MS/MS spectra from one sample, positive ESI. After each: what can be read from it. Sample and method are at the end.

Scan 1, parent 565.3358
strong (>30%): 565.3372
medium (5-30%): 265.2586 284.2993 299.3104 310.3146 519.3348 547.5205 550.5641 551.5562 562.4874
Mass differences fit CH2O2 to 519.3348. Formula: undetermined. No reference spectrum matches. Retention time: 582 s.

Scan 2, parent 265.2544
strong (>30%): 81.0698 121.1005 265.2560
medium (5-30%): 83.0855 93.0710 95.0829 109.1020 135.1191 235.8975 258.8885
Ion formula C18H33O+; adduct and structure open. Some main peaks are unassigned, so the spectrum may be mixed. Retention time: 585 s.

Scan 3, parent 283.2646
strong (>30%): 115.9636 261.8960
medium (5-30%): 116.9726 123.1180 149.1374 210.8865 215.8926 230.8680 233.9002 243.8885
Best ion formula, uncertain: C18H35O2+. Some main peaks are unassigned, so the spectrum may be mixed. Retention time: 587 s.

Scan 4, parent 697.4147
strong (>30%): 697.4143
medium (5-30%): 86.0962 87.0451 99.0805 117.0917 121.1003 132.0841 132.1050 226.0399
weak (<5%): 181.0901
By mass alone: 87.0451 C4H7O2+, 86.0962 C5H12N+. Formula: undetermined. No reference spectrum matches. Retention time: 587 s.

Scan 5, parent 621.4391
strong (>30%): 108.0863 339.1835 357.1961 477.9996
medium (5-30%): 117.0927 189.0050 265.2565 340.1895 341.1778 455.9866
Best ion formula, uncertain: C36H61O8+. Some main peaks are unassigned, so the spectrum may be mixed. Retention time: 591 s.

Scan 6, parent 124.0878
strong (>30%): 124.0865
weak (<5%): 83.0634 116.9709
Ion formula C6H10N3+; adduct and structure open. This scan alone may not settle the call. Retention time: 594 s.

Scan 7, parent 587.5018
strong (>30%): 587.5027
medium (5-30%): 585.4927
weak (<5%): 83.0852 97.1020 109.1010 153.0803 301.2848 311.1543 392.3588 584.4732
Best ion formula, uncertain: C36H68NaO4+. This scan alone may not settle the call. Retention time: 597 s.

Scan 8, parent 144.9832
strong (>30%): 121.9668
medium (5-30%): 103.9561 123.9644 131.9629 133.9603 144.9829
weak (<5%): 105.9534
Likely inorganic or metal-containing ion. (p = 0.80). Retention time: 598 s.

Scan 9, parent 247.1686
strong (>30%): 124.0875 [C6H10N3+ (loss of C6H9N3)]
medium (5-30%): 80.9477 117.0578 125.0912 204.1209 206.1386 211.1078
weak (<5%): 100.0483 205.1335 221.9116
Best ion formula, uncertain: C12H19N6+. This scan alone may not settle the call. (p = 0.90). Retention time: 601 s.

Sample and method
Species: Homo sapiens
MS platform: maXis
This injection: clinical group: rotavirus vaccine responder; recent antibiotic use: <1 month; material: stool; extract: ethanol extraction
Study: CMI - UVA Fecal Metabolomics 10.11.2018
Repository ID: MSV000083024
